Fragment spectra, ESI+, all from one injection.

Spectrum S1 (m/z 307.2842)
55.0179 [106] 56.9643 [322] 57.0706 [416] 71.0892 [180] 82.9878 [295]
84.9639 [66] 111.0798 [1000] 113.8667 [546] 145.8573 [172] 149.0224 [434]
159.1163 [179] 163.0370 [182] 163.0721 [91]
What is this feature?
By mass alone: 57.0706 C4H9+, 55.0179 C3H3O+. Observed at 1725 s.

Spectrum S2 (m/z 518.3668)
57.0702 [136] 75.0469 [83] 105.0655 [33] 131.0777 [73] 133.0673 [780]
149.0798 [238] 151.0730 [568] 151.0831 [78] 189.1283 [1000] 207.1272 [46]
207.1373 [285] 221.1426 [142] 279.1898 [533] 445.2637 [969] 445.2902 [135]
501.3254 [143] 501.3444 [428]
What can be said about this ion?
Neutral losses: NH3 to 501.3444. By mass alone: 57.0702 C4H9+. Observed at 1718 s.

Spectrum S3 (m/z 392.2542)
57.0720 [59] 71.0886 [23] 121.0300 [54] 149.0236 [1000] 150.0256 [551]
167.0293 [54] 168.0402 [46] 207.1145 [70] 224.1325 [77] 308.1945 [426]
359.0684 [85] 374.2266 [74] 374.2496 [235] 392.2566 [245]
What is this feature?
Ion formula probably C21H34N3O4+. This ion alone may not settle the call. Observed at 1703 s.

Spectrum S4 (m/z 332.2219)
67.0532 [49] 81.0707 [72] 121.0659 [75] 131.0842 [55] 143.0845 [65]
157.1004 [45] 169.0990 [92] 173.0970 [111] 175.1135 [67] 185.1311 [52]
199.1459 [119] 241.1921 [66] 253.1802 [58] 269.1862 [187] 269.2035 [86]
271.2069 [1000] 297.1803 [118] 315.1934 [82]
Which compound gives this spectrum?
Ion formula probably C20H30NO3+. A better scan would help confirm this. (p = 0.72). Observed at 1720 s.
Fragment ions: m/z 271.2069 C19H27O+ loss of CH3NO2; m/z 253.1802 C15H25O3+ loss of C5H5N; m/z 173.0970 C12H13O+; m/z 157.1004 C12H13+; m/z 121.0659 C8H9O+; m/z 81.0707 C6H9+

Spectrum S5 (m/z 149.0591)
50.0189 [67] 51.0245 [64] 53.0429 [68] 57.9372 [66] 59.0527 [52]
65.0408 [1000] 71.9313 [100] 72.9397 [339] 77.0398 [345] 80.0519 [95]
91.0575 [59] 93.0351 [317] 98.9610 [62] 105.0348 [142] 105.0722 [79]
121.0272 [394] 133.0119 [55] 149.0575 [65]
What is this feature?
The ion is C9H9O2+. A better scan would help confirm this. Observed at 1689 s.

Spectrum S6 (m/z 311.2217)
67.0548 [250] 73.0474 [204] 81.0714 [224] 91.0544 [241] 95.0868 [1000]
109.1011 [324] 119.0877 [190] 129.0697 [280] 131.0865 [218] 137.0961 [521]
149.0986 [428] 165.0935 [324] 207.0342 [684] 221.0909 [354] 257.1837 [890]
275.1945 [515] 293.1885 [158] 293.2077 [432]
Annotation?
C18H31O4+; most likely C18H30O4 as [M+H]+. No structure assigned. Observed at 1706 s.

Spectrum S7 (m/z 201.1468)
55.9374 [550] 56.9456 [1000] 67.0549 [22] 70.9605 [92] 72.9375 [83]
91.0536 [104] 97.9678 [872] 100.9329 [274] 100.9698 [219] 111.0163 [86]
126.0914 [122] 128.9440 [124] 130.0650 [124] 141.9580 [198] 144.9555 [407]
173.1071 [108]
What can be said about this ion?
Likely inorganic or metal-containing ion. (p = 0.80). Observed at 1724 s.

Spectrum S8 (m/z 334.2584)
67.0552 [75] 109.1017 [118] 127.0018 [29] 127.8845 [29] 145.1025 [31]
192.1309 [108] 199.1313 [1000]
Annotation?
C17H36NO5+; most likely C17H32O5 as [M+NH4]+. No structure assigned. Some main peaks are unassigned, so the spectrum may be mixed. Observed at 1704 s.

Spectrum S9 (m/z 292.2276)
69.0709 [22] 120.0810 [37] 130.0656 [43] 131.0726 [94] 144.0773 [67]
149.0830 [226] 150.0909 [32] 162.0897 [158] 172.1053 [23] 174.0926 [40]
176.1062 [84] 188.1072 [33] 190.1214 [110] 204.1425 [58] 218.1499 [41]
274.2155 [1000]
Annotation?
C18H30NO2+; most likely C18H29NO2 as [M+H]+. No structure assigned. (p = 0.89). Observed at 1691 s.
Fragment ions: m/z 274.2155 C18H28NO+ loss of H2O; m/z 176.1062 C11H14NO+; m/z 149.0830 C9H11NO+•; m/z 130.0656 C9H8N+

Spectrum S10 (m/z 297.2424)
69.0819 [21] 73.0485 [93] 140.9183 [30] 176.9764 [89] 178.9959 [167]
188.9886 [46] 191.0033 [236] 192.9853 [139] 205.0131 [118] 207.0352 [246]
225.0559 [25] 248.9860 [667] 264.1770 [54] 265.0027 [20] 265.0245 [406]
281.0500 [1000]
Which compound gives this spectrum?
Likely siloxane background ion. (p = 0.95). Observed at 1717 s.

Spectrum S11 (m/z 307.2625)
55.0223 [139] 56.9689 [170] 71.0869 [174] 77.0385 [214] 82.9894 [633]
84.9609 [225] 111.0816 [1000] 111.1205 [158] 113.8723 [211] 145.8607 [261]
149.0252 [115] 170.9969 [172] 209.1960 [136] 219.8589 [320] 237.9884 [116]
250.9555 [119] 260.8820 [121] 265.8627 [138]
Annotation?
Ion formula probably C20H35O2+. Observed at 1685 s.

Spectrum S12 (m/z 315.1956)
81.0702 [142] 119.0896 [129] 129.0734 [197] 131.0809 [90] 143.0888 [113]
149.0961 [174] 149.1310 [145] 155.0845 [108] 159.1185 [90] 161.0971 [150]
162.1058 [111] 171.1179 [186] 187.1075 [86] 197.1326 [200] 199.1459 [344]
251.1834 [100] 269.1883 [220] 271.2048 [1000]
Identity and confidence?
C20H27O3+; most likely C20H26O3 as [M+H]+. No structure assigned. (p = 0.73). Observed at 1720 s.
Fragment ions: m/z 271.2048 C19H27O+ loss of CO2; m/z 197.1326 C15H17+; m/z 171.1179 C13H15+; m/z 161.0971 C11H13O+; m/z 149.0961 C10H13O+; m/z 81.0702 C6H9+

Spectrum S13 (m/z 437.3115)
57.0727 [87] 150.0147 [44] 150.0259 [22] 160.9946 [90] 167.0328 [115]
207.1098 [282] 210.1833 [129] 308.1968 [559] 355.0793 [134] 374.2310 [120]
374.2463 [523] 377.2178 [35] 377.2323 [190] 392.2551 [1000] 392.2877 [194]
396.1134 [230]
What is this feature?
Neutral losses: C2H7N to 392.2551. Ranked ion formulas (unconfirmed): C23H41N4O4+ 0.14. Observed at 1704 s.

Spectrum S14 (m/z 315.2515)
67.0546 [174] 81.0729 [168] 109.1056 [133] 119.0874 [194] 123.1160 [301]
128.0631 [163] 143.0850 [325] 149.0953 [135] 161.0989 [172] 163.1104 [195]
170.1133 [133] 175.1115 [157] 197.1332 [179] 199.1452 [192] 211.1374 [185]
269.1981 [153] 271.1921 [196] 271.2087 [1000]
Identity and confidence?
By mass alone: 67.0546 C5H7+. Observed at 1719 s.

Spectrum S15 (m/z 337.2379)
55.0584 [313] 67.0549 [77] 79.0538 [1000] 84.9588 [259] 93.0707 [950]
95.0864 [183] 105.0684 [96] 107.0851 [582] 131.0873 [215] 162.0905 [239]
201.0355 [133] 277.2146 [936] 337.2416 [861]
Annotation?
By mass alone: 95.0864 C7H11+, 93.0707 C7H9+, 79.0538 C6H7+, 67.0549 C5H7+. Observed at 1693 s.

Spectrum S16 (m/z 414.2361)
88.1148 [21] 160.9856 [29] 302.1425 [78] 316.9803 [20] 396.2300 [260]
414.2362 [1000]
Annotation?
Ion formula probably C21H33N3NaO4+. This ion alone may not settle the call. Observed at 1703 s.

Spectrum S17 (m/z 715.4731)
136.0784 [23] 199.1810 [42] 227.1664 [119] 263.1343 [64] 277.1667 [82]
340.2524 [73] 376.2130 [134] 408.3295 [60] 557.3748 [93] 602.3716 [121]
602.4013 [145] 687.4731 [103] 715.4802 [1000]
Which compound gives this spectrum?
[M+H]+ of C38H62N6O7; probably Thermoactinoamide A, CCC(C)C1NC(=O)C(CC(C)C)NC(=O)C(CC(C)C)NC(=O)C(CC(C)C)NC(=O)C(C(C)C)NC(=O)C(Cc2ccc(O)cc2)NC1=O or a near isomer. (p = 0.74). Observed at 1724 s.
Fragment ions: m/z 715.4802 C38H63N6O7+ (precursor); m/z 602.4013 C33H54N4O6+•; m/z 602.3716 C35H48N5O4+; m/z 408.3295 C28H42NO+; m/z 263.1343 C9H19N4O5+; m/z 227.1664 C16H21N+•; m/z 199.1810 C11H23N2O+
Structure candidates for C38H62N6O7 [M+H]+, most likely first: Thermoactinoamide A, CCC(C)C1NC(=O)C(CC(C)C)NC(=O)C(CC(C)C)NC(=O)C(CC(C)C)NC(=O)C(C(C)C)NC(=O)C(Cc2ccc(O)cc2)NC1=O: 0.36; none of these: 0.64

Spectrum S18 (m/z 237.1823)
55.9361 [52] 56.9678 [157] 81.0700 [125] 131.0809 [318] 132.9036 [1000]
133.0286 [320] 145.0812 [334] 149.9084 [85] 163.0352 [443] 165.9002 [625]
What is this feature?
Unknown. Observed at 1716 s.

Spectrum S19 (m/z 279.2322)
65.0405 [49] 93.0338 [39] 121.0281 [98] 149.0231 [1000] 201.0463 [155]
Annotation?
Ion formula probably C18H31O2+. The call may need more than this one scan. Some main peaks are unassigned, so the spectrum may be mixed. Observed at 1710 s.

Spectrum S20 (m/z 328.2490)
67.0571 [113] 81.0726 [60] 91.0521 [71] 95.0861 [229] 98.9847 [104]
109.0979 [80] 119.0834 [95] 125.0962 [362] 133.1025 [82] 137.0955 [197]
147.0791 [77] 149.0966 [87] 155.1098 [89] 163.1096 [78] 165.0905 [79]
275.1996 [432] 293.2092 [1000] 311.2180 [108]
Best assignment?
The ion is C18H34NO4+. A better scan would help confirm this. Observed at 1699 s.

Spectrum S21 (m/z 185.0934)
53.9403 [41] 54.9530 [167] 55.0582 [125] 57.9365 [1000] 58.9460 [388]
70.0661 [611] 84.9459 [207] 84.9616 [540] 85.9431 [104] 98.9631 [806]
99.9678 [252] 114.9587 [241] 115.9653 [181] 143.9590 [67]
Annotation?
Likely inorganic or metal-containing ion. (p = 0.80). Observed at 1721 s.

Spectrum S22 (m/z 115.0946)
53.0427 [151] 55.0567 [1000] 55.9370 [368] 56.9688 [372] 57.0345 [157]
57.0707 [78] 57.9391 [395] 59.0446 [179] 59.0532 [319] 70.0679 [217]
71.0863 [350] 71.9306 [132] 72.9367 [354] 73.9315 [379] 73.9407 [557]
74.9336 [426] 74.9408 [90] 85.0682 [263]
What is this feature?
No annotation. Observed at 1723 s.

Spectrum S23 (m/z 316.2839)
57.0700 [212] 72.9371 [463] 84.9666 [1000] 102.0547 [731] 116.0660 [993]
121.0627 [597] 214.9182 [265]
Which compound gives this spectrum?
The ion is C18H38NO3+. A better scan would help confirm this. Observed at 1727 s.

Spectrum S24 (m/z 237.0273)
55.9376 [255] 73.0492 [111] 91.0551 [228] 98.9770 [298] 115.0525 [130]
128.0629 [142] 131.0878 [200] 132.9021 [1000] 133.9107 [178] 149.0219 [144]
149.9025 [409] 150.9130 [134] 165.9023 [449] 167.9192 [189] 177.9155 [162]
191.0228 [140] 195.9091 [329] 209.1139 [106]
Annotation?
Neutral losses: CH2O2 to 191.0228. Observed at 1729 s.

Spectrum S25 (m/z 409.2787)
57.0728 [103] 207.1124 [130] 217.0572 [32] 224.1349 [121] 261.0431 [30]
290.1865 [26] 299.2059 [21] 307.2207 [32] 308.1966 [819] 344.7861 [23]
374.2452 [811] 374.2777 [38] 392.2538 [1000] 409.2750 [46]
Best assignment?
Ion formula probably C21H37N4O4+. (p = 0.89). Observed at 1702 s.
Fragment ions: m/z 392.2538 C21H34N3O4+ loss of NH3; m/z 374.2452 C21H32N3O3+ loss of H2O + NH3; m/z 308.1966 C16H26N3O3+; m/z 207.1124 C11H15N2O2+
Structure candidates for C21H33N3O4 [M+NH4]+, most likely first: CC(C)(C)C(=O)Nc1cc(NC(=O)C(C)(C)C)c(O)c(NC(=O)C(C)(C)C)c1 (in silico): 0.17; none of these: 0.83

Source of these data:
Source given for the study: vinegar
Mass spectrometer: Agilent 5977B,  TripleTOF5600
Sample metadata: material: commercial vinegar
Data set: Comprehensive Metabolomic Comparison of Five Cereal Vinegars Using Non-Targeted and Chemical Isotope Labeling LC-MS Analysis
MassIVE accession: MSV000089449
